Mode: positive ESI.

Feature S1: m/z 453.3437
1) x:453.3439 i:100 ann:C24H45N4O4+ (precursor)
2) x:210.1502 i:15 ann:C12H20NO2+
3) x:435.3340 i:14 ann:C24H43N4O3+ (loss of H2O)
4) x:336.2277 i:12 ann:C18H30N3O3+
5) x:326.2816 i:9
6) x:182.1537 i:8 ann:C11H20NO+
7) x:327.2804 i:7 ann:C22H35N2+
8) x:209.1626 i:7
9) x:437.3329 i:6
10) x:436.3415 i:6
11) x:211.1443 i:6 ann:C11H19N2O2+
12) x:343.2999 i:6
13) x:323.8451 i:5
14) x:301.1180 i:5
15) x:228.1614 i:5 ann:C12H22NO3+
16) x:100.1150 i:5
17) x:451.1673 i:4
18) x:139.0624 i:4 ann:C5H7N4O+
19) x:226.1933 i:4 ann:C12H24N3O+
20) x:234.9910 i:4
21) x:237.1145 i:4
22) x:183.1613 i:4 ann:C9H19N4+
Annotation: The ion is C24H45N4O4+. A better scan would help confirm this. Elutes at 3.0 min.

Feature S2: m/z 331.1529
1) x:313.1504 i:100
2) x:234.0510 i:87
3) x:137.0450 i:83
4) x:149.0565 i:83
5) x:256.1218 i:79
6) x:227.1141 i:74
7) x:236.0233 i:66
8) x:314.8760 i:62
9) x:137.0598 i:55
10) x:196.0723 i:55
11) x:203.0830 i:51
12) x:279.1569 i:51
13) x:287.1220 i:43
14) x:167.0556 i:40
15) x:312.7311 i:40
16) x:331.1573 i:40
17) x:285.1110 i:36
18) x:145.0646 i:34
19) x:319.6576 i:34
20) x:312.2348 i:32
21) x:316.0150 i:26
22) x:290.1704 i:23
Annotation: Losses from the precursor: C2H6O to 285.1110, C2H5NO2 to 256.1218. Elutes at 3.4 min.

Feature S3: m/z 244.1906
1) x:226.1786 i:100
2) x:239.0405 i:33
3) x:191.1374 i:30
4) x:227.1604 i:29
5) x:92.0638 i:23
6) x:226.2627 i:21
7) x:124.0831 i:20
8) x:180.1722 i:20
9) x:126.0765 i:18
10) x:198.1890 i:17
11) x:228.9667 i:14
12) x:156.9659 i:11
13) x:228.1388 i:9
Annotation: Best ion formula, uncertain: C13H26NO3+. Elutes at 4.1 min.

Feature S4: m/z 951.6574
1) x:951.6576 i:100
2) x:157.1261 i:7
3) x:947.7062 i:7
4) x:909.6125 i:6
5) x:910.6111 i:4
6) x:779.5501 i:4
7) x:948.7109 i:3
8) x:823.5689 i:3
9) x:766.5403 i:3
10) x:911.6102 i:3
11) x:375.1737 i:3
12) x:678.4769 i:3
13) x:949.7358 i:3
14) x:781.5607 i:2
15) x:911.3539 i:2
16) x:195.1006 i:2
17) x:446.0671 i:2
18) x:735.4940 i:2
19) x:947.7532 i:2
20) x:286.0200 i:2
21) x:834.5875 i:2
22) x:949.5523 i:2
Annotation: Best ion formula, uncertain: C48H96NaO16+. Another ion of the same compound would help confirm this. Elutes at 7.5 min.

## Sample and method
Species named by the depositors: Homo sapiens
MS platform: maXis
Time: Week 8
Material: shirt swab
Method: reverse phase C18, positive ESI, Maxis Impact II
Title: Lululemon clothes study
Accession: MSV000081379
